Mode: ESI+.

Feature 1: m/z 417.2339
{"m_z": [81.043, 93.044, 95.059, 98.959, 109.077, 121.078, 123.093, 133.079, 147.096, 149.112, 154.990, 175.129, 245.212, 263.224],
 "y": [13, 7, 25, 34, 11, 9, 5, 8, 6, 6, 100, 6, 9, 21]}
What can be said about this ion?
By mass alone: 93.044 C5H5N2+. No confident formula. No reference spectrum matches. Eluted at 302 s.

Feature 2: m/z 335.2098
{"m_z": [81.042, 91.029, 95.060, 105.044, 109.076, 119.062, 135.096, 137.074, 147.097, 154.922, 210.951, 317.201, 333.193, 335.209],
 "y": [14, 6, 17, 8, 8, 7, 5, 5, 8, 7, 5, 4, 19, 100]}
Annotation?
By mass alone: 109.076 C6H9N2+, 105.044 C6H5N2+, 95.060 C5H7N2+, 91.029 C5H3N2+. No confident formula. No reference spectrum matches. Eluted at 280 s.

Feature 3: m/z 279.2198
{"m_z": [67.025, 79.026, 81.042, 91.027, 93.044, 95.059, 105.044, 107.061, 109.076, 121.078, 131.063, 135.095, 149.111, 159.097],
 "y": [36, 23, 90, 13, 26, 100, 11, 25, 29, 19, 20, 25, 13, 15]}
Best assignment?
By mass alone: 109.076 C6H9N2+, 107.061 C6H7N2+. No confident formula. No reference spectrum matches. Eluted at 303 s.

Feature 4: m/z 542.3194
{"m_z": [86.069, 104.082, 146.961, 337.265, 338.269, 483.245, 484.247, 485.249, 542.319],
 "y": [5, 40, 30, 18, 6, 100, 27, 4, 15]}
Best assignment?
Mass differences fit C3H9N to 483.245. By mass alone: 104.082 C3H10N3O+. No confident formula. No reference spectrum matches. Eluted at 292 s.

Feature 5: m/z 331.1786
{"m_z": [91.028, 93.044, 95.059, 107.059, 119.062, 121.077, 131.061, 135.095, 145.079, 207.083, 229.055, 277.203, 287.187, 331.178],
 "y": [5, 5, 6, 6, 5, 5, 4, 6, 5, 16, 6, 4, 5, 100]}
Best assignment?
By mass alone: 93.044 C5H5N2+, 91.028 C5H3N2+. No confident formula. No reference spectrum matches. Eluted at 275 s.

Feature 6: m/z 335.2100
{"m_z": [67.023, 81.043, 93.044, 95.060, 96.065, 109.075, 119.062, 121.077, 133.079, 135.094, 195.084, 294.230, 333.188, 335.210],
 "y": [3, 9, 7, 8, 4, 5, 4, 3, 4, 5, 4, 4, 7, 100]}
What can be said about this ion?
By mass alone: 109.075 C6H9N2+, 95.060 C5H7N2+. No confident formula. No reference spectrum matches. Eluted at 275 s.

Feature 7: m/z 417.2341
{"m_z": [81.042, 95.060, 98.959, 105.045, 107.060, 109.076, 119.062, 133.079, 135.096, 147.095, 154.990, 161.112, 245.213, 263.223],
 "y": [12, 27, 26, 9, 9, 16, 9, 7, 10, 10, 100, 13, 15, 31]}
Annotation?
By mass alone: 109.076 C6H9N2+, 107.060 C6H7N2+, 105.045 C6H5N2+, 95.060 C5H7N2+. No confident formula. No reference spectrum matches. Eluted at 301 s.

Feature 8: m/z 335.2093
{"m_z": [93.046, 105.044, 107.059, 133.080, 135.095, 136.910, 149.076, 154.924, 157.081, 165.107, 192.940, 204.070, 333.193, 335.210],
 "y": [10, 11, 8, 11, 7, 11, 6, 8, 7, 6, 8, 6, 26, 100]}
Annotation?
By mass alone: 105.044 C6H5N2+. No confident formula. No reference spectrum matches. Eluted at 282 s.

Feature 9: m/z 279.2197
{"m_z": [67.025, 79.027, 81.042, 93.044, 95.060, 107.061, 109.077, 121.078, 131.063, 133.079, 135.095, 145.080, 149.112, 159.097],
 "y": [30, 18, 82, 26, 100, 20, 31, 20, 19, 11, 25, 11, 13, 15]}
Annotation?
By mass alone: 109.077 C6H9N2+, 107.061 C6H7N2+. No confident formula. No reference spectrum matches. Eluted at 302 s.

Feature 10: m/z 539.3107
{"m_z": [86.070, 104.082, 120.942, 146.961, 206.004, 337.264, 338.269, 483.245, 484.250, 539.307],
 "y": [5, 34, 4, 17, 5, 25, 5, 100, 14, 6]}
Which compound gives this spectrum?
Mass differences fit C4H8 to 483.245. By mass alone: 104.082 C3H10N3O+. No confident formula. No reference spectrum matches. Eluted at 293 s.

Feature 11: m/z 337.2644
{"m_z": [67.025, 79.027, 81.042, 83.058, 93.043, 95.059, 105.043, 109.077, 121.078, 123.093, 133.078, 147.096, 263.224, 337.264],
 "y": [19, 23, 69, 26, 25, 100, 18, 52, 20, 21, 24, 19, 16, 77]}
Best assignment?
By mass alone: 109.077 C6H9N2+. No confident formula. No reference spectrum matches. Eluted at 300 s.

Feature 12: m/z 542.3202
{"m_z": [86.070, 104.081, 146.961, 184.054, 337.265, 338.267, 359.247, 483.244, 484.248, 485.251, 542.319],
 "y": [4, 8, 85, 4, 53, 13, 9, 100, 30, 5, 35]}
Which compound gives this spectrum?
Mass differences fit C3H9N to 483.244. By mass alone: 104.081 C3H10N3O+. No confident formula. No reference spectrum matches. Eluted at 290 s.

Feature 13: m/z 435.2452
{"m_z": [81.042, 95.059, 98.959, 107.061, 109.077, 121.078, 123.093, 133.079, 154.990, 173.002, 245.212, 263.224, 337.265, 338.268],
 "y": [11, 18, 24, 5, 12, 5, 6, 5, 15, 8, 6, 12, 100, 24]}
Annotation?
By mass alone: 109.077 C6H9N2+, 107.061 C6H7N2+. No confident formula. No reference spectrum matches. Eluted at 300 s.

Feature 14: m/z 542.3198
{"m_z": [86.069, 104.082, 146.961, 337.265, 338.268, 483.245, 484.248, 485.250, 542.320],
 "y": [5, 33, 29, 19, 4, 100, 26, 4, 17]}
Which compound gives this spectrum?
Mass differences fit C3H9N to 483.245. By mass alone: 104.082 C3H10N3O+. No confident formula. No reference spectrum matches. Eluted at 291 s.

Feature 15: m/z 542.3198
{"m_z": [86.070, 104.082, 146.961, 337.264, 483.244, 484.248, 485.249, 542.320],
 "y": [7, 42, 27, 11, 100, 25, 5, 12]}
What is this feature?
Mass differences fit C3H9N to 483.244. By mass alone: 104.082 C3H10N3O+. No confident formula. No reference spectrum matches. Eluted at 295 s.

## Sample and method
Sample origin: Tricholoma murrillianum
Mass spectrometer: impact HD
Run details: extract: methanol; material: mushroom fruiting body tissue; setting: wild collected, mushroom festival, rural
Title: Mount Pisgah Mushrooms 2019 Samples
